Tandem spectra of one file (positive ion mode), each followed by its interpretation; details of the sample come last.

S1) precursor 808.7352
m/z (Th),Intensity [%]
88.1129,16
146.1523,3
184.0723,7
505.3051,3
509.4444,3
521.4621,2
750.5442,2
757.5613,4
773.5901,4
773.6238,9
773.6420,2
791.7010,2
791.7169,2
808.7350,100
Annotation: Low-mass fragments fit 88.1129 C5H14N+. It comes off at 9.4 min.

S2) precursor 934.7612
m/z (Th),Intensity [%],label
184.0723,6,C9H12O4+•
793.7013,1,
833.7151,1,C52H98O5P+
847.7145,1,
875.7231,1,C54H100O6P+ (loss of C2H5NO)
876.7323,10,C54H101O6P+•
899.7662,1,
917.7601,2,C56H104NO6P+•
934.7593,100,C56H105NO7P+ (precursor)
Annotation: Tentative composition C56H105NO7P+. It comes off at 9.1 min.

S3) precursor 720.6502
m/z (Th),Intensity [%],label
184.0726,15,C9H12O4+•
313.2721,7,C19H37O3+
337.2776,8,
369.3513,5,C27H45+
423.3820,6,C27H51O3+
579.5353,25,C37H71O4+
605.5491,81,C39H73O4+
634.6455,15,
652.6603,34,
685.6054,82,
703.5594,6,
703.6015,8,
703.6265,23,C45H83O5+ (loss of NH3)
720.6542,100,C45H86NO5+ (precursor)
Annotation: Ion formula C45H86NO5+; adduct and structure open. It comes off at 9.0 min.

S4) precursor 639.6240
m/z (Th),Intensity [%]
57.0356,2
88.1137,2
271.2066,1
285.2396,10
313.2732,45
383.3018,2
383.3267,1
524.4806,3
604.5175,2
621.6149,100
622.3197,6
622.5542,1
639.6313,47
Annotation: Candidate ion formulas, none certain: C41H83O4+ 0.86. If right, neutral C41H82O4, [M+H]+. Assuming C41H83O4+: peaks explained: 621.6149 C41H81O3+, 313.2732 C19H37O3+. Mass differences fit H2O to 621.6149. It comes off at 9.6 min.

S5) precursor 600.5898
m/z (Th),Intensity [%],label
141.1566,1,
177.1100,1,
239.2331,1,
285.2457,4,
313.2740,60,C19H37O3+
327.3239,2,
341.3056,5,
369.3417,1,
415.2480,4,
439.3707,2,
565.5513,100,
583.5647,65,C37H75O4+ (loss of NH3)
600.5962,14,C37H78NO4+ (precursor)
Annotation: Tentative composition C37H78NO4+. This ion alone may not settle the call. It comes off at 8.8 min.

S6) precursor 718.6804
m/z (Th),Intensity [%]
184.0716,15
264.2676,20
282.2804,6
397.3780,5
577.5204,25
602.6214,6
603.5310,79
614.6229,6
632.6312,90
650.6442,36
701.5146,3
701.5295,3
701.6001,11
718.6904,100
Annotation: Candidate ion formulas, none certain: C45H88N3O3+ 0.09. It comes off at 8.9 min.

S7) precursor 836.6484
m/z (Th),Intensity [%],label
132.1373,1,
184.0709,1,
361.2726,12,C23H37O3+
391.3929,1,C27H51O+
476.3842,12,C26H55NO4P+
484.2800,2,C25H43NO6P+
651.5369,4,C39H74NO4P+•
695.6306,6,C47H83O3+
777.6141,1,C47H86O6P+ (loss of C2H5NO)
818.6580,1,
836.6506,100,C49H91NO7P+ (precursor)
Annotation: A weak lead: PE O-44:5, C49H90NO7P, [M+H]+. It comes off at 8.7 min.

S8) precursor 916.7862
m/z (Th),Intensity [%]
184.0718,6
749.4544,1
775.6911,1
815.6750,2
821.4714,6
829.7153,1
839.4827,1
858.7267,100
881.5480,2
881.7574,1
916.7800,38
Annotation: Tentative composition C57H104NO7+. It comes off at 9.0 min.

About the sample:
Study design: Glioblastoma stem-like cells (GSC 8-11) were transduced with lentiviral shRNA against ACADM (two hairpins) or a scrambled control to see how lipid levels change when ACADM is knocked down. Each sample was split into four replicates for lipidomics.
Sample: run type: pooled QC
Title: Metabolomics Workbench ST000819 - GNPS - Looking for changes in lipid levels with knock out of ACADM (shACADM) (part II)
